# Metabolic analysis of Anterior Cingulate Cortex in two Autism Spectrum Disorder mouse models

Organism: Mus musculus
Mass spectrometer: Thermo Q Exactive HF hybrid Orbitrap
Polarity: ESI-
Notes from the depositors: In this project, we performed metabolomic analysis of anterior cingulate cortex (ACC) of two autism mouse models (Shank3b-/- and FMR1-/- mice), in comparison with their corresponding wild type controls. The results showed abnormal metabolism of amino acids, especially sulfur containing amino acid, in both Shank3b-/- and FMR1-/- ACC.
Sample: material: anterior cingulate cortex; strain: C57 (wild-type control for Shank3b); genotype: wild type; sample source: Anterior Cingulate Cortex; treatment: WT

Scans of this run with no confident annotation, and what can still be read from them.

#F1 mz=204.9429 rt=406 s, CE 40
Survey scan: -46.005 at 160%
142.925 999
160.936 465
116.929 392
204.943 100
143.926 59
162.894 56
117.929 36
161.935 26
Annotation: Likely inorganic or metal-containing ion.

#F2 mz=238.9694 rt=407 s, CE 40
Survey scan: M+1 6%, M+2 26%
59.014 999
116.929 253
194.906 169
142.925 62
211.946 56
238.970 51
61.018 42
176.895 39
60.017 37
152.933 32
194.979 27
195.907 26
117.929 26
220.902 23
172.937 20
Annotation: Formula candidates: C6H7O6S2-, score 0.41. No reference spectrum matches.

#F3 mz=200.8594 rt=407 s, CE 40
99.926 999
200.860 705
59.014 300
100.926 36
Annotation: Likely inorganic or metal-containing ion. This scan alone may not settle the call.

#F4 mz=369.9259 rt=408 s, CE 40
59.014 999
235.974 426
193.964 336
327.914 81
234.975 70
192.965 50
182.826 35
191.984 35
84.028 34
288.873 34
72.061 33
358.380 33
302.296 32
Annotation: Likely inorganic or metal-containing ion.

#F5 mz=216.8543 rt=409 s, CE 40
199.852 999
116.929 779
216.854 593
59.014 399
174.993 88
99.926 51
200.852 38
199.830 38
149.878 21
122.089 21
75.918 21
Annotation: Likely inorganic or metal-containing ion.

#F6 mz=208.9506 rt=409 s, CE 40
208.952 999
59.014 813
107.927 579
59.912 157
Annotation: Likely inorganic or metal-containing ion. This scan alone may not settle the call.

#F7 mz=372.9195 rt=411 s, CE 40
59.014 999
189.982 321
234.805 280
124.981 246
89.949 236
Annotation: Likely inorganic or metal-containing ion.

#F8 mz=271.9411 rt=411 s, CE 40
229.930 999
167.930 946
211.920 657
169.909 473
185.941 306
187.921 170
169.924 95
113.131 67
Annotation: Likely inorganic or metal-containing ion.

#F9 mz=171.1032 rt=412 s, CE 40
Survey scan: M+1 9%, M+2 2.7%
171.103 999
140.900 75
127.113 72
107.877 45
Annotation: The ion is C9H15O3-.

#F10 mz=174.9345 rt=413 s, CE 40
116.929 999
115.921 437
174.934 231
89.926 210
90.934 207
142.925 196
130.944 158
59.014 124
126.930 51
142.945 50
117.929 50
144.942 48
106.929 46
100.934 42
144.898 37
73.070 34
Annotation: Likely inorganic or metal-containing ion. The spectrum may be mixed.

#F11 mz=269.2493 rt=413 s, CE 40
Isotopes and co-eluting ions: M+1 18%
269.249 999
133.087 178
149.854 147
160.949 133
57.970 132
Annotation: The ion is C17H33O2-.

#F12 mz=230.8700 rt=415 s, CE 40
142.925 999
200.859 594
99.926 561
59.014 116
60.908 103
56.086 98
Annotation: Likely inorganic or metal-containing ion.

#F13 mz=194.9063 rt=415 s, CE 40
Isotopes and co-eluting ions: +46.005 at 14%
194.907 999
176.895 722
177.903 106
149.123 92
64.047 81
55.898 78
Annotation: Likely inorganic or metal-containing ion.

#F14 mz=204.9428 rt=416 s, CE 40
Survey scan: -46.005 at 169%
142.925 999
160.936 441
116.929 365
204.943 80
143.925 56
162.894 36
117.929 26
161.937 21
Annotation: Likely inorganic or metal-containing ion.

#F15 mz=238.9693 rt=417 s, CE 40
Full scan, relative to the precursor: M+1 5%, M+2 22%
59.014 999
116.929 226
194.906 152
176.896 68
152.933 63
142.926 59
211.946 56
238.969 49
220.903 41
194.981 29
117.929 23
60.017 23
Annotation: Formula candidates: C6H7O6S2-, score 0.45. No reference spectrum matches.

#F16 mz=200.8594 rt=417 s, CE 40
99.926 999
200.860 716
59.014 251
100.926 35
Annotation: Likely inorganic or metal-containing ion. This scan alone may not settle the call.
